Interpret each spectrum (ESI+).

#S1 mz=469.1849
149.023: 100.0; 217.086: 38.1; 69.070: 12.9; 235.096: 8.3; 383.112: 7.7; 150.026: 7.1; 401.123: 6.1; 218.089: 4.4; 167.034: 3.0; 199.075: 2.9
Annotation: Tentative composition C26H29O8+. Estimated probability 0.58. Eluted at 1042 s.
Peaks: m/z 69.070 C5H9+ | m/z 149.023 C8H5O3+ | m/z 217.086 C13H13O3+ | m/z 235.096 C13H15O4+ | m/z 383.112 C21H19O7+ | m/z 401.123 C21H21O8+

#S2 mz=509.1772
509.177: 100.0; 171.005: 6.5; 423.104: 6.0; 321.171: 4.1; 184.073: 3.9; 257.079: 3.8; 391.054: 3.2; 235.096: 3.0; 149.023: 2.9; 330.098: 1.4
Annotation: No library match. Formula: undetermined. Eluted at 1044 s.

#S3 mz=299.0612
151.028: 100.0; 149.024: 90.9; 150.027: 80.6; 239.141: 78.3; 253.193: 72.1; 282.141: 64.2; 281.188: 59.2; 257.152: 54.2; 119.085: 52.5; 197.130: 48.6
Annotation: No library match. Formula: undetermined. Eluted at 1044 s.

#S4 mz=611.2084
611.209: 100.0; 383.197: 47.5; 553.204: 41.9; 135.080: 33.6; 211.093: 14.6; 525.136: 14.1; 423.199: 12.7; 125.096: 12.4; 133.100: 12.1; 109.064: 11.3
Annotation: Tentative composition C30H36NaO12+. A better scan would help confirm this. Estimated probability 0.83. Eluted at 1049 s.
Peaks: m/z 109.064 C7H9O+ | m/z 125.096 C8H13O+ | m/z 133.100 C10H13+ | m/z 135.080 C9H11O+ | m/z 211.093 C9H16NaO4+ | m/z 383.197 C25H28NaO2+ | m/z 423.199 C22H31O8+ | m/z 611.209 C30H36NaO12+ precursor

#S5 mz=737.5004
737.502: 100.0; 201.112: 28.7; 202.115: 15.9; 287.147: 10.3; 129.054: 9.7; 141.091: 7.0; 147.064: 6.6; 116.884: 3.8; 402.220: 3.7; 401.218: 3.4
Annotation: Likely PPG (12), CC(O)COC(C)COC(C)COC(C)COC(C)COC(C)COC(C)COC(C)COC(C)COC(C)COC(C)COC(C)CO (C36H74O13, [M+Na]+). This ion alone may not settle the call. Estimated probability 0.78. Eluted at 1051 s.
Peaks: m/z 129.054 C6H9O3+ | m/z 141.091 C8H13O2+ | m/z 147.064 C6H11O4+ | m/z 201.112 C10H17O4+ | m/z 737.502 C36H74NaO13+ precursor

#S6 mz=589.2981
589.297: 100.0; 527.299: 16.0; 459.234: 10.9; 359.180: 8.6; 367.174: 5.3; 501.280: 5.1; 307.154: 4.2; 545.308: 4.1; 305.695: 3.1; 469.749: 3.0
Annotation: Ion C30H46NaO10+, likely [M+Na]+ of C30H46O10; structure open. Eluted at 1054 s.

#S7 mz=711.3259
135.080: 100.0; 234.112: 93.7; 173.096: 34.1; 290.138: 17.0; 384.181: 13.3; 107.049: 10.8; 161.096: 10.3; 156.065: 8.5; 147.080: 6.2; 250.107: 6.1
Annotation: Tentative composition C41H47N2O9+. Estimated probability 0.71. Eluted at 1055 s.
Peaks: m/z 107.049 C7H7O+ | m/z 135.080 C9H11O+ | m/z 147.080 C10H11O+ | m/z 156.065 C7H10NO3+ | m/z 161.096 C11H13O+ | m/z 173.096 C12H13O+ | m/z 234.112 C13H16NO3+ | m/z 250.107 C13H16NO4+ | m/z 290.138 C16H20NO4+ | m/z 384.181 C22H26NO5+

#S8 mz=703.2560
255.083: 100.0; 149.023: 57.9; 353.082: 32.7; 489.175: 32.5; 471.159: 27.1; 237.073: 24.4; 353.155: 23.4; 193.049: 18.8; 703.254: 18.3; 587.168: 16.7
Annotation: Ion C33H44NaO15+, likely [M+Na]+ of C33H44O15; structure open. Estimated probability 0.74. Eluted at 1060 s.
Peaks: m/z 149.023 C8H5O3+ | m/z 193.049 C10H9O4+ | m/z 237.073 C10H14NaO5+ | m/z 255.083 C10H16NaO6+ | m/z 353.155 C16H26NaO7+ | m/z 489.175 C25H29O10+ | m/z 703.254 C33H44NaO15+ precursor

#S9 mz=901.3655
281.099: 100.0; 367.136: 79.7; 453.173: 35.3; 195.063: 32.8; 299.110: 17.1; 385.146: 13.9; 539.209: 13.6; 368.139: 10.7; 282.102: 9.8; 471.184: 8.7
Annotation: Likely CC(O)CC(=O)OC(C)CC(=O)OC(C)CC(=O)OC(C)CC(=O)OC(C)CC(=O)OC(C)CC(=O)OC(C)CC(=O)OC(C)CC(=O)OC(C)CC(=O)OC(C)CC(=O)O (C40H62O21, [M+Na]+). Estimated probability 0.77. Eluted at 1060 s.
Peaks: m/z 195.063 C8H12NaO4+ | m/z 281.099 C12H18NaO6+ | m/z 299.110 C12H20NaO7+ | m/z 367.136 C16H24NaO8+ | m/z 385.146 C16H26NaO9+ | m/z 453.173 C20H30NaO10+
Structure candidates for C40H62O21 [M+Na]+, most likely first: CC(O)CC(=O)OC(C)CC(=O)OC(C)CC(=O)OC(C)CC(=O)OC(C)CC(=O)OC(C)CC(=O)OC(C)CC(=O)OC(C)CC(=O)OC(C)CC(=O)OC(C)CC(=O)O (0.77) | not listed (0.23)

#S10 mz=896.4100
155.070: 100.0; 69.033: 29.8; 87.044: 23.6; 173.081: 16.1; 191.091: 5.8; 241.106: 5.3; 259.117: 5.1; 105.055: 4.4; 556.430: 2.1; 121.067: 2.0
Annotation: Likely CC(O)CC(=O)OC(C)CC(=O)OC(C)CC(=O)OC(C)CC(=O)OC(C)CC(=O)OC(C)CC(=O)OC(C)CC(=O)OC(C)CC(=O)OC(C)CC(=O)OC(C)CC(=O)O (C40H62O21, [M+NH4]+). Estimated probability 0.72. Eluted at 1061 s.
Peaks: m/z 69.033 C4H5O+ | m/z 87.044 C4H7O2+ | m/z 105.055 C4H9O3+ | m/z 155.070 C8H11O3+ | m/z 173.081 C8H13O4+ | m/z 191.091 C8H15O5+ | m/z 241.106 C12H17O5+ | m/z 259.117 C12H19O6+
Structure candidates for C40H62O21 [M+NH4]+, most likely first: CC(O)CC(=O)OC(C)CC(=O)OC(C)CC(=O)OC(C)CC(=O)OC(C)CC(=O)OC(C)CC(=O)OC(C)CC(=O)OC(C)CC(=O)OC(C)CC(=O)OC(C)CC(=O)O (0.72) | not listed (0.28)

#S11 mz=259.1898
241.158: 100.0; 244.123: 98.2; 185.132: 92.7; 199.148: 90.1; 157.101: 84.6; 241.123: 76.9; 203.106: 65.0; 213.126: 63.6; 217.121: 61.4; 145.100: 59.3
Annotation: Tentative composition C14H27O4+. The call may need more than this one scan. Eluted at 1064 s.

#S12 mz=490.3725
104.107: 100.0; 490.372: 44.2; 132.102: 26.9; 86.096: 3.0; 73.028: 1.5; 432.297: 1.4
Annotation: [M+H]+ of C26H51NO7; probably LDGCC 16:0, CCCCCCCCCCCCCCCC(=O)OCC(O)COC(OCC[N+](C)(C)C)C(=O)[O-] or a near isomer. Estimated probability 0.84. Eluted at 1067 s.
Peaks: m/z 104.107 C5H14NO+ | m/z 132.102 C6H14NO2+ | m/z 490.372 C26H52NO7+ precursor
Structure candidates for C26H51NO7 [M+H]+, most likely first: LDGCC 16:0, CCCCCCCCCCCCCCCC(=O)OCC(O)COC(OCC[N+](C)(C)C)C(=O)[O-] (0.84) | not listed (0.16)

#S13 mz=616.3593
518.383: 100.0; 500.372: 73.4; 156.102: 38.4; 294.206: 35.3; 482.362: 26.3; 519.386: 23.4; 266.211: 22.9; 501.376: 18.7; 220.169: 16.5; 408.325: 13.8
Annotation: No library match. Ranked ion formulas (unconfirmed): C33H55KNO7+ (94% of fragment height). Mass differences fit H3PO4 to 518.383. By mass alone: 156.102 C8H14NO2+. Eluted at 1069 s.

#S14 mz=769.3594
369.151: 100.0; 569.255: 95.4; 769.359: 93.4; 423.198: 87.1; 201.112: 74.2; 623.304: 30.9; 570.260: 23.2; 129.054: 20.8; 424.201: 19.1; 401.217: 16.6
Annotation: Ion C36H58NaO16+, likely [M+Na]+ of C36H58O16; structure open. This ion alone may not settle the call. Estimated probability 0.75. Eluted at 1070 s.
Peaks: m/z 129.054 C6H9O3+ | m/z 201.112 C10H17O4+ | m/z 369.151 C16H26NaO8+ | m/z 423.198 C20H32NaO8+ | m/z 569.255 C26H42NaO12+ | m/z 623.304 C32H47O12+ | m/z 769.359 C36H58NaO16+ precursor

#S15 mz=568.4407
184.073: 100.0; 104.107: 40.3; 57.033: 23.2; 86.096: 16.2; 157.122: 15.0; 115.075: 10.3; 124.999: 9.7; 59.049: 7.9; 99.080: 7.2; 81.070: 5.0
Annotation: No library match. Formula: undetermined. By mass alone: 157.122 C9H17O2+, 115.075 C6H11O2+, 104.107 C5H14NO+, 99.080 C6H11O+, 86.096 C5H12N+, 81.070 C6H9+, 59.049 C3H7O+, 57.033 C3H5O+. Eluted at 1072 s.

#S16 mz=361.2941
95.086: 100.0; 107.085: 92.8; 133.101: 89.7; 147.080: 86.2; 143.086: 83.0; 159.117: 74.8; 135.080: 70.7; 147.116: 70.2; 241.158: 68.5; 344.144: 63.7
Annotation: Tentative composition C20H41O5+. A better scan would help confirm this. Estimated probability 0.81. Eluted at 1079 s.
Peaks: m/z 95.086 C7H11+ | m/z 107.085 C8H11+ | m/z 133.101 C10H13+ | m/z 135.080 C9H11O+ | m/z 143.086 C11H11+ | m/z 147.080 C10H11O+ | m/z 147.116 C11H15+

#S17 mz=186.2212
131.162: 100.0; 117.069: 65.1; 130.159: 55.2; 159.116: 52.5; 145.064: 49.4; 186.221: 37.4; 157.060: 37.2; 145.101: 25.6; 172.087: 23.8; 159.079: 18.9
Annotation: Tentative composition C12H28N+. Much of the strong signal is not assigned to this ion. Eluted at 1080 s.

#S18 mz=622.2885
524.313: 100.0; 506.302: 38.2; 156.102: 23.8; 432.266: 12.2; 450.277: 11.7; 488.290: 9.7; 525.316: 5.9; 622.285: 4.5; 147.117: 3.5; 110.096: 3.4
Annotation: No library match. Formula: undetermined. Mass differences fit H3PO4 to 524.313. By mass alone: 156.102 C8H14NO2+. Eluted at 1083 s.

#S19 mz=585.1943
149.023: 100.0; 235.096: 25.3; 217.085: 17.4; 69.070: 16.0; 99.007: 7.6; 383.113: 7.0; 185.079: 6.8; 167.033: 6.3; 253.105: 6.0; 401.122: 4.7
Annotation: Ion C30H33O12+, likely [M+H]+ of C30H32O12; structure open. Class: Carboxylic acids and derivatives. Estimated probability 0.84. Eluted at 1084 s.
Peaks: m/z 69.070 C5H9+ | m/z 99.007 C4H3O3+ | m/z 149.023 C8H5O3+ | m/z 167.033 C8H7O4+ | m/z 217.085 C13H13O3+ | m/z 235.096 C13H15O4+ | m/z 401.122 C21H21O8+

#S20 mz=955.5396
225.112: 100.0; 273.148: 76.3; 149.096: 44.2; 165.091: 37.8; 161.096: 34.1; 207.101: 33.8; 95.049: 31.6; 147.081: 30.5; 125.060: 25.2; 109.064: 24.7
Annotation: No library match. Formula: undetermined. By mass alone: 165.091 C10H13O2+, 149.096 C10H13O+, 125.060 C7H9O2+, 109.064 C7H9O+, 95.049 C6H7O+. Eluted at 1088 s.

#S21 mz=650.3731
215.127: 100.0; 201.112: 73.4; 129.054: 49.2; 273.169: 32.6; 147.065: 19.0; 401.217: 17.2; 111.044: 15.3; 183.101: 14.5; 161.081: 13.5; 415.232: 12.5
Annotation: Ion C31H56NO13+, likely [M+NH4]+ of C31H52O13; structure open. Estimated probability 0.88. Eluted at 1094 s.
Peaks: m/z 111.044 C6H7O2+ | m/z 129.054 C6H9O3+ | m/z 147.065 C6H11O4+ | m/z 161.081 C7H13O4+ | m/z 183.101 C10H15O3+ | m/z 201.112 C10H17O4+ | m/z 215.127 C11H19O4+ | m/z 273.169 C14H25O5+ | m/z 401.217 C20H33O8+ | m/z 415.232 C21H35O8+

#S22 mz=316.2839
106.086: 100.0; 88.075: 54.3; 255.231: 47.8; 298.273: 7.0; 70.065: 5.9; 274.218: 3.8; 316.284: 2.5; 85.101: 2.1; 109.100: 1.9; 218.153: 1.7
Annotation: [M+H]+ of C18H37NO3; probably N,N-bis(2-hydroxyethyl)tetradecanamide, CCCCCCCCCCCCCC(=O)N(CCO)CCO or a near isomer. Class: Fatty Acyls. Estimated probability 0.73. Eluted at 1112 s.
Peaks: m/z 70.065 C4H8N+ | m/z 88.075 C4H10NO+ | m/z 106.086 C4H12NO2+ | m/z 255.231 C16H31O2+ | m/z 298.273 C18H36NO2+ | m/z 316.284 C18H38NO3+ precursor
Structure candidates for C18H37NO3 [M+H]+, most likely first: N,N-bis(2-hydroxyethyl)tetradecanamide, CCCCCCCCCCCCCC(=O)N(CCO)CCO (0.73) | not listed (0.27)

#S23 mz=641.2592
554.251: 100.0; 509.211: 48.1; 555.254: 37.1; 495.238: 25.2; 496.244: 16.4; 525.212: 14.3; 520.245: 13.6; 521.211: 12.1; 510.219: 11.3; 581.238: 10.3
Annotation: Ion C35H37N4O8+, likely [M+H]+ of C35H36N4O8; structure open. A better scan would help confirm this. Estimated probability 0.71. Eluted at 1117 s.
Peaks: m/z 495.238 C30H31N4O3+ | m/z 525.212 C30H29N4O5+ | m/z 554.251 C34H36NO6+ | m/z 581.238 C33H33N4O6+

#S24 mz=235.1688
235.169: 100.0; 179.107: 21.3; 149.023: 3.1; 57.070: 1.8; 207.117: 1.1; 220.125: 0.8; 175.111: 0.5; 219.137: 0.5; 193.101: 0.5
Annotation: Likely 3,5-Ditert-butyl-4-hydroxybenzaldehyde, CC(C)(C)c1cc(C=O)cc(C(C)(C)C)c1O (C15H22O2, [M+H]+). Estimated probability 0.73. Eluted at 1117 s.
Peaks: m/z 57.070 C4H9+ (*C(C)(C)C) | m/z 179.107 C11H15O2+ (*c1cc(C=O)cc(C(C)(C)C)c1O) | m/z 235.169 C15H23O2+ precursor
Structure candidates for C15H22O2 [M+H]+, most likely first: 3,5-Ditert-butyl-4-hydroxybenzaldehyde, CC(C)(C)c1cc(C=O)cc(C(C)(C)C)c1O (0.73) | 3,5-Di-tert-butylsalicylaldehyde, CC(C)(C)c1cc(C=O)c(O)c(C(C)(C)C)c1 (0.19) | not listed (0.08)

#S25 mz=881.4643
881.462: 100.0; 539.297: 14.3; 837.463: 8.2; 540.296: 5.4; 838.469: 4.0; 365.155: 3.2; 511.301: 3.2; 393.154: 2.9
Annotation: Ion C47H70NaO14+, likely [M+Na]+ of C47H70O14; structure open. Estimated probability 0.71. Eluted at 1122 s.
Peaks: m/z 365.155 C17H26NaO7+ | m/z 393.154 C20H25O8+ | m/z 511.301 C29H44NaO6+ | m/z 539.297 C30H44NaO7+ | m/z 881.462 C47H70NaO14+ precursor
Structure candidates for C47H70O14 [M+Na]+, most likely first: pectenotoxin 2, CC1=CC(C)CC2(C)CCC(O2)C23CCC(C)(CC(O2)C2OC(C)(CC2=O)C(O)C2CCC4(CCCC(O4)C(C)C(=O)OC4CC(C5(O)OCCC(C)C5O)OC4C=C1)O2)O3 (0.17) | CC1=CC(C)CC2(C)CCC(O2)C23CCC(C)(CC(O2)C2OC(C)(CC2=O)C2OC4(CCCC(O4)C(C)C(=O)OC4CC(C5(O)OCCC(C)C5O)OC4C=C1)CCC2O)O3 (0.06) | not listed (0.77)

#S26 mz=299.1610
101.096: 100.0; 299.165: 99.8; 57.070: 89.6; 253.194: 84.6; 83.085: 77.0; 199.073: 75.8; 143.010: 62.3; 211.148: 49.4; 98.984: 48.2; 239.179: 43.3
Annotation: Tentatively Bis(2-butoxyethyl) hydrogen phosphate, CCCCOCCOP(=O)(O)OCCOCCCC (C12H27O6P, [M+H]+). Estimated probability 0.67. Eluted at 1134 s.
Peaks: m/z 57.070 C4H9+ | m/z 83.085 C6H11+ | m/z 98.984 H4O4P+ | m/z 101.096 C6H13O+ | m/z 143.010 C2H8O5P+ | m/z 199.073 C6H16O5P+
Structure candidates for C12H27O6P [M+H]+, most likely first: Bis(2-butoxyethyl) hydrogen phosphate, CCCCOCCOP(=O)(O)OCCOCCCC (0.67) | not listed (0.33)

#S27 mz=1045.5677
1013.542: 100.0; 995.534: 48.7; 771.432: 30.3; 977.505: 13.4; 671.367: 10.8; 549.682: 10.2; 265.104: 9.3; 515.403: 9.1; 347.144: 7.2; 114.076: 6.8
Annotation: Tentative composition C54H86NaO18+. Estimated probability 0.67. Eluted at 1138 s.
Peaks: m/z 265.104 C12H18NaO5+ | m/z 771.432 C34H68NaO17+ | m/z 977.505 C49H78NaO18+ | m/z 1013.542 C53H82NaO17+

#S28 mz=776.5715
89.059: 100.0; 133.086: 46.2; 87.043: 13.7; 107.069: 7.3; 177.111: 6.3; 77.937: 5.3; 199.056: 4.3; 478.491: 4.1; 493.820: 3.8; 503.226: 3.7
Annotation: Tentative composition C38H82NO14+. The call may need more than this one scan. Estimated probability 0.73. Eluted at 1140 s.
Peaks: m/z 87.043 C4H7O2+ | m/z 89.059 C4H9O2+ | m/z 107.069 C4H11O3+ | m/z 133.086 C6H13O3+ | m/z 177.111 C8H17O4+
Structure candidates for C38H78O14 [M+NH4]+, most likely first: CCCCCCCCCCCCOCCOCCOCCOCCOCCOCCOCCOCCOCCOCCOCCOCCOCCO (0.23) | not listed (0.77)

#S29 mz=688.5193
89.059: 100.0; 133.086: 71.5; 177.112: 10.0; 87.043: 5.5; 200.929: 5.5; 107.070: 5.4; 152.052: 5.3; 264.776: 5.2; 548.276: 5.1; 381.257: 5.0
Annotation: Tentatively CCCCCCCCCCCCOCCOCCOCCOCCOCCOCCOCCOCCOCCOCCOCCO or a related isomer (C34H70O12, [M+NH4]+). Class: Organooxygen compounds. A better scan would help confirm this. Estimated probability 0.54. Eluted at 1140 s.
Peaks: m/z 87.043 C4H7O2+ | m/z 89.059 C4H9O2+ | m/z 107.070 C4H11O3+ | m/z 133.086 C6H13O3+ | m/z 177.112 C8H17O4+
Structure candidates for C34H70O12 [M+NH4]+, most likely first: CCCCCCCCCCCCOCCOCCOCCOCCOCCOCCOCCOCCOCCOCCOCCO (0.54) | not listed (0.46)

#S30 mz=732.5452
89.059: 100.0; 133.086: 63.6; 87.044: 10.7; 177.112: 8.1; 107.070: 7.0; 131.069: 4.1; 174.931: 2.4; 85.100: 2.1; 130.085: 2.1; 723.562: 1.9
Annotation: Tentatively CCCCCCCCCCCCOCCOCCOCCOCCOCCOCCOCCOCCOCCOCCOCCOCCO or a related isomer (C36H74O13, [M+NH4]+). Estimated probability 0.51. Eluted at 1141 s.
Peaks: m/z 87.044 C4H7O2+ | m/z 89.059 C4H9O2+ | m/z 107.070 C4H11O3+ | m/z 131.069 C6H11O3+ | m/z 133.086 C6H13O3+ | m/z 177.112 C8H17O4+
Structure candidates for C36H74O13 [M+NH4]+, most likely first: CCCCCCCCCCCCOCCOCCOCCOCCOCCOCCOCCOCCOCCOCCOCCOCCO (0.51) | not listed (0.49)

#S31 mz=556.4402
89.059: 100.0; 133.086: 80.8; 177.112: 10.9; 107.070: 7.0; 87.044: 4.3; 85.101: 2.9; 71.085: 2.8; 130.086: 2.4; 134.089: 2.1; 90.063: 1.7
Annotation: [M+NH4]+ of C28H58O9; probably Octaethylene glycol monododecyl ether, CCCCCCCCCCCCOCCOCCOCCOCCOCCOCCOCCOCCO or a near isomer. Estimated probability 0.71. Eluted at 1144 s.
Peaks: m/z 87.044 C4H7O2+ | m/z 89.059 C4H9O2+ | m/z 107.070 C4H11O3+ | m/z 133.086 C6H13O3+ | m/z 177.112 C8H17O4+
Structure candidates for C28H58O9 [M+NH4]+, most likely first: Octaethylene glycol monododecyl ether, CCCCCCCCCCCCOCCOCCOCCOCCOCCOCCOCCOCCO (0.71) | not listed (0.29)

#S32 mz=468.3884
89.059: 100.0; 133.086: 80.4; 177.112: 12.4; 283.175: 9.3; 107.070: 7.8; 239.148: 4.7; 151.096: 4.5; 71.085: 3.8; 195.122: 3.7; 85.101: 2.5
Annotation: Ion C24H54NO7+, likely [M+NH4]+ of C24H50O7; structure open. Class: Organooxygen compounds. Estimated probability 0.83. Eluted at 1147 s.
Peaks: m/z 107.070 C4H11O3+ | m/z 151.096 C6H15O4+ | m/z 239.148 C10H23O6+ | m/z 283.175 C12H27O7+
Structure candidates for C24H50O7 [M+NH4]+, most likely first: Hexaethylene glycol monododecyl ether, CCCCCCCCCCCCOCCOCCOCCOCCOCCOCCO (0.38) | CCCCCCCCCCC(C)OCCOCCOCCOCCOCCOCCO (in silico) (0.05) | not listed (0.57)

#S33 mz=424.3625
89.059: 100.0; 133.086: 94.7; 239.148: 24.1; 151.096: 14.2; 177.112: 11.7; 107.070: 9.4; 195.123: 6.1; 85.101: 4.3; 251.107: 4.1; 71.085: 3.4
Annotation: [M+NH4]+ of C22H46O6; probably Laureth-5, CCCCCCCCCCCCOCCOCCOCCOCCOCCO or a near isomer. Estimated probability 0.79. Eluted at 1151 s.
Peaks: m/z 85.101 C6H13+ | m/z 107.070 C4H11O3+ | m/z 151.096 C6H15O4+ | m/z 195.123 C8H19O5+ | m/z 239.148 C10H23O6+
Structure candidates for C22H46O6 [M+NH4]+, most likely first: Laureth-5, CCCCCCCCCCCCOCCOCCOCCOCCOCCO (0.79) | not listed (0.21)

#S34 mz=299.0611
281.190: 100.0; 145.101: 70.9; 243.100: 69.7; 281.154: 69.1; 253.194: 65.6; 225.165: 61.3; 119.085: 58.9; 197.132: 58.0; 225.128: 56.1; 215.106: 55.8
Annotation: Tentative composition C9H15O11+. May be an in-source fragment. Eluted at 1153 s.

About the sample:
Source given for the study: environmental samples
Acquired on: Q Exactive
Preparation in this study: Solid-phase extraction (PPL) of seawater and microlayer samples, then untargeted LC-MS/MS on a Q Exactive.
Extract: solid-phase extraction (PPL)
Setting: seaspray mesocosm
Material: dissolved organic matter
Data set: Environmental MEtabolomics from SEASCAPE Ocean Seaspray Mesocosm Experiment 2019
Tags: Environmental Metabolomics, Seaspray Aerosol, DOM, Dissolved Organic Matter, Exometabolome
